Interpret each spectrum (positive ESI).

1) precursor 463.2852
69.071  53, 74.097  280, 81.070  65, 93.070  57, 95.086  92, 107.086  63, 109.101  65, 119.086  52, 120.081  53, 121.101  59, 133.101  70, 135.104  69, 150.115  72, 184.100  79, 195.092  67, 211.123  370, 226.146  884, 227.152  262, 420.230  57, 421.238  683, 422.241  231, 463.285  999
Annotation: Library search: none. No formula scored well. Small ions: 120.081 C8H10N+, 119.086 C9H11+, 109.101 C8H13+, 107.086 C8H11+, 95.086 C7H11+, 93.070 C7H9+, 81.070 C6H9+, 74.097 C4H12N+. Retention time: 505 s.

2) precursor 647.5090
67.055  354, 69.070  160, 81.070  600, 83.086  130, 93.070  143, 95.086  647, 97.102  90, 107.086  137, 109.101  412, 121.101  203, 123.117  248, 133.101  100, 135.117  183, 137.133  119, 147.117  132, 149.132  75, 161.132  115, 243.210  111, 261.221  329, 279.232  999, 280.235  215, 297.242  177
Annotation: Ion formula probably C36H71O9+. Another ion of the same compound would help confirm this. Retention time: 496 s.
Annotated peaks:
m/z 67.055 C5H7+
m/z 69.070 C5H9+
m/z 81.070 C6H9+
m/z 83.086 C6H11+
m/z 93.070 C7H9+
m/z 95.086 C7H11+
m/z 97.102 C7H13+
m/z 107.086 C8H11+
m/z 109.101 C8H13+
m/z 137.133 C10H17+
m/z 149.132 C11H17+
m/z 161.132 C12H17+
m/z 243.210 C18H27+
m/z 261.221 C18H29O+
m/z 279.232 C18H31O2+
m/z 297.242 C18H33O3+

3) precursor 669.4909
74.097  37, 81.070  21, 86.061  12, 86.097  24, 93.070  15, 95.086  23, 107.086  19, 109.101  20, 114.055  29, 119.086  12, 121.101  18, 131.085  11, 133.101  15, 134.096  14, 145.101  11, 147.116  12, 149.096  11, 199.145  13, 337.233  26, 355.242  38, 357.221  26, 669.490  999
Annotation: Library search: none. No formula scored well. Small ions: 134.096 C9H12N+, 119.086 C9H11+, 114.055 C5H8NO2+, 109.101 C8H13+, 107.086 C8H11+, 95.086 C7H11+, 93.070 C7H9+, 86.097 C5H12N+, 86.061 C4H8NO+, 81.070 C6H9+, 74.097 C4H12N+. Retention time: 502 s.

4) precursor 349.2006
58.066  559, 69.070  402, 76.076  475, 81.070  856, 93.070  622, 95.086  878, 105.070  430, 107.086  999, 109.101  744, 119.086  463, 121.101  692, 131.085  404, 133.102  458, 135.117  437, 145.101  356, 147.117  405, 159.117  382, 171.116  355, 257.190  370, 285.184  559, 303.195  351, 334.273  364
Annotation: Likely formula C20H28O5 ([M+H]+, ion C20H29O5+). Retention time: 497 s.
Annotated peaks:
m/z 69.070 C5H9+
m/z 81.070 C6H9+
m/z 93.070 C7H9+
m/z 95.086 C7H11+
m/z 105.070 C8H9+
m/z 107.086 C8H11+
m/z 109.101 C8H13+
m/z 119.086 C9H11+
m/z 257.190 C18H25O+ loss of C2H4O4
m/z 303.195 C19H27O3+ loss of CH2O2

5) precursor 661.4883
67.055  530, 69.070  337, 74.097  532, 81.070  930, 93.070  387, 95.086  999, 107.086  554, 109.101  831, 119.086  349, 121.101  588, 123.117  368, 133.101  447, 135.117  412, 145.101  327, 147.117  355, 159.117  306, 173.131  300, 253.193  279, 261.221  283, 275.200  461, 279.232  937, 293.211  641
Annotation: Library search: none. No formula scored well. Small ions: 119.086 C9H11+, 109.101 C8H13+, 107.086 C8H11+, 95.086 C7H11+, 93.070 C7H9+, 81.070 C6H9+, 74.097 C4H12N+. Retention time: 499 s.

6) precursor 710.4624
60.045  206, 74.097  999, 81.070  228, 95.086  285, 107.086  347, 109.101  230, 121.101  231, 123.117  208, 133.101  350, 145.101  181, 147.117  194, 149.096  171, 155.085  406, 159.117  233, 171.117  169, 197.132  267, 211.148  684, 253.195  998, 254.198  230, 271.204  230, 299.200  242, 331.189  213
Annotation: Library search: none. No formula scored well. Small ions: 155.085 C12H11+, 109.101 C8H13+, 107.086 C8H11+, 95.086 C7H11+, 81.070 C6H9+, 74.097 C4H12N+. Retention time: 503 s.

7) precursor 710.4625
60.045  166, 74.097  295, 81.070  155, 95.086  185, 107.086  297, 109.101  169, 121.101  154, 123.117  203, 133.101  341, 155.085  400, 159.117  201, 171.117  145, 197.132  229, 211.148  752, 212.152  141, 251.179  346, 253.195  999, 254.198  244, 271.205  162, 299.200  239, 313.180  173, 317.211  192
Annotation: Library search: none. Tentative formulas, best first: C42H64NO8+ (82% of fragment height). If right, neutral C42H63NO8, [M+H]+. Under C42H64NO8+: fragment formulas: 317.211 C20H29O3+, 313.180 C20H25O3+, 299.200 C20H27O2+, 271.205 C19H27O+, 253.195 C19H25+, 251.179 C19H23+, 211.148 C16H19+, 197.132 C15H17+, 155.085 C12H11+, 109.101 C8H13+, 107.086 C8H11+, 95.086 C7H11+, 81.070 C6H9+, 74.097 C4H12N+, 60.045 C2H6NO+. Retention time: 497 s.

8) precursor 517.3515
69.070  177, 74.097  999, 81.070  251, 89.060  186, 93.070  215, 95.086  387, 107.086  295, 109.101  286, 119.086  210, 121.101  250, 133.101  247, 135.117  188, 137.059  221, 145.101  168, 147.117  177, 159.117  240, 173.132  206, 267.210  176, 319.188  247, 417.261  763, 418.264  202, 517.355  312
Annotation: Ion formula probably C31H49O6+. Retention time: 506 s.
Annotated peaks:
m/z 69.070 C5H9+
m/z 81.070 C6H9+
m/z 93.070 C7H9+
m/z 95.086 C7H11+
m/z 107.086 C8H11+
m/z 109.101 C8H13+
m/z 119.086 C9H11+
m/z 137.059 C8H9O2+
m/z 267.210 C20H27+
m/z 517.355 precursor

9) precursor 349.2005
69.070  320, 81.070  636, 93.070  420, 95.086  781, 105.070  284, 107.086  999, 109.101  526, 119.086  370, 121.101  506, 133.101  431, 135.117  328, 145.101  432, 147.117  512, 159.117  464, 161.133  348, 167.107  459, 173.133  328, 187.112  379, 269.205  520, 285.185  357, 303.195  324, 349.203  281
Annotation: Likely formula C20H28O5 ([M+H]+, ion C20H29O5+). Retention time: 502 s.
Annotated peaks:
m/z 69.070 C5H9+
m/z 81.070 C6H9+
m/z 93.070 C7H9+
m/z 95.086 C7H11+
m/z 105.070 C8H9+
m/z 107.086 C8H11+
m/z 109.101 C8H13+
m/z 119.086 C9H11+
m/z 161.133 C12H17+
m/z 167.107 C10H15O2+
m/z 187.112 C13H15O+
m/z 285.185 C19H25O2+ loss of CH2O2 + H2O
m/z 303.195 C19H27O3+ loss of CH2O2
m/z 349.203 precursor

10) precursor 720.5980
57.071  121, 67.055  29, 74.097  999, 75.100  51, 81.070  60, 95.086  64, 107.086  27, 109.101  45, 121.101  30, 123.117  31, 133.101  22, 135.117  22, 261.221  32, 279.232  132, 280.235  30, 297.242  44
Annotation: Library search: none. Tentative formulas, best first: C40H82NO9+ (74% of fragment height). Under C40H82NO9+: peaks explained: 297.242 C18H33O3+, 279.232 C18H31O2+, 109.101 C8H13+, 95.086 C7H11+, 81.070 C6H9+, 74.097 C4H12N+, 57.071 C4H9+. Retention time: 503 s.

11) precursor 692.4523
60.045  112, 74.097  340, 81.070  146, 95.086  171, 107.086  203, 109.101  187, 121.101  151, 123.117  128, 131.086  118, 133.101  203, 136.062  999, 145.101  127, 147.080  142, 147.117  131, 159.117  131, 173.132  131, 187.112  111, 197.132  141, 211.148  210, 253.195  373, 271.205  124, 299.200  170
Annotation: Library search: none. No formula scored well. Small ions: 136.062 C5H6N5+, 109.101 C8H13+, 107.086 C8H11+, 95.086 C7H11+, 81.070 C6H9+, 74.097 C4H12N+. Retention time: 500 s.

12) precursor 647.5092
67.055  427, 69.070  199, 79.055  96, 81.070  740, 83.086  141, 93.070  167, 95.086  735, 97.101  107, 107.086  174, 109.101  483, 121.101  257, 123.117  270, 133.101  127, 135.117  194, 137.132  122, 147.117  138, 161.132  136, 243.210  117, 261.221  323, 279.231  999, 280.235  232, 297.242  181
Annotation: Ion formula probably C36H71O9+. Another ion of the same compound would help confirm this. Retention time: 502 s.
Annotated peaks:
m/z 67.055 C5H7+
m/z 69.070 C5H9+
m/z 79.055 C6H7+
m/z 81.070 C6H9+
m/z 83.086 C6H11+
m/z 93.070 C7H9+
m/z 95.086 C7H11+
m/z 97.101 C7H13+
m/z 107.086 C8H11+
m/z 109.101 C8H13+
m/z 137.132 C10H17+
m/z 161.132 C12H17+
m/z 243.210 C18H27+
m/z 261.221 C18H29O+
m/z 279.231 C18H31O2+
m/z 297.242 C18H33O3+

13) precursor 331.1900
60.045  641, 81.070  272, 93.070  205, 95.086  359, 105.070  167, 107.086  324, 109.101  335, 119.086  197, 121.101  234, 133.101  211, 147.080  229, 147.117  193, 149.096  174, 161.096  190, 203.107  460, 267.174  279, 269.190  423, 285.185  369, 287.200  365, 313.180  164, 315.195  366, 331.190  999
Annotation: Composition C20H27O4+; not identified further. Retention time: 509 s.
Annotated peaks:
m/z 81.070 C6H9+
m/z 93.070 C7H9+
m/z 95.086 C7H11+
m/z 105.070 C8H9+
m/z 107.086 C8H11+
m/z 109.101 C8H13+
m/z 119.086 C9H11+
m/z 161.096 C11H13O+
m/z 203.107 C13H15O2+
m/z 269.190 C19H25O+ loss of CH2O3
m/z 285.185 C19H25O2+ loss of CH2O2
m/z 287.200 C19H27O2+ loss of CO2
m/z 313.180 C20H25O3+ loss of H2O
m/z 331.190 precursor

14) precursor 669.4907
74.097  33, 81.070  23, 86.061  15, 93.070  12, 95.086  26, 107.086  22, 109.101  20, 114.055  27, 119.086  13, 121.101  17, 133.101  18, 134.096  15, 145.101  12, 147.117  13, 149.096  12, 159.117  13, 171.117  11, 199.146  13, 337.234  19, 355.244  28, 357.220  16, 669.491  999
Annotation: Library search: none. No formula scored well. Small ions: 119.086 C9H11+, 114.055 C5H8NO2+, 109.101 C8H13+, 107.086 C8H11+, 95.086 C7H11+, 93.070 C7H9+, 86.061 C4H8NO+, 81.070 C6H9+. Retention time: 497 s.

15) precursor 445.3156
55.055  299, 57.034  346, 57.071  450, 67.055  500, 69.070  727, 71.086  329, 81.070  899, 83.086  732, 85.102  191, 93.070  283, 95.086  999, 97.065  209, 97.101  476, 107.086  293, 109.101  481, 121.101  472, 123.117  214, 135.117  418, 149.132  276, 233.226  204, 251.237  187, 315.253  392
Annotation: Ion formula probably C24H45O7+. Retention time: 495 s.
Annotated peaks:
m/z 55.055 C4H7+
m/z 57.034 C3H5O+
m/z 57.071 C4H9+
m/z 67.055 C5H7+
m/z 69.070 C5H9+
m/z 71.086 C5H11+
m/z 81.070 C6H9+
m/z 83.086 C6H11+
m/z 85.102 C6H13+
m/z 93.070 C7H9+
m/z 95.086 C7H11+
m/z 97.065 C6H9O+
m/z 97.101 C7H13+
m/z 107.086 C8H11+
m/z 109.101 C8H13+
m/z 149.132 C11H17+
m/z 233.226 C17H29+
m/z 251.237 C17H31O+
m/z 315.253 C18H35O4+

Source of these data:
Source given for the study: environmental samples
MS platform: Q Exactive HF
Preparation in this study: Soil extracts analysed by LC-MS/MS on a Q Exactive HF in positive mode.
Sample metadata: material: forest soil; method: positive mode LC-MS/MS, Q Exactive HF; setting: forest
Title: Tuebingen Forest Soil Meta-Metabolome
Repository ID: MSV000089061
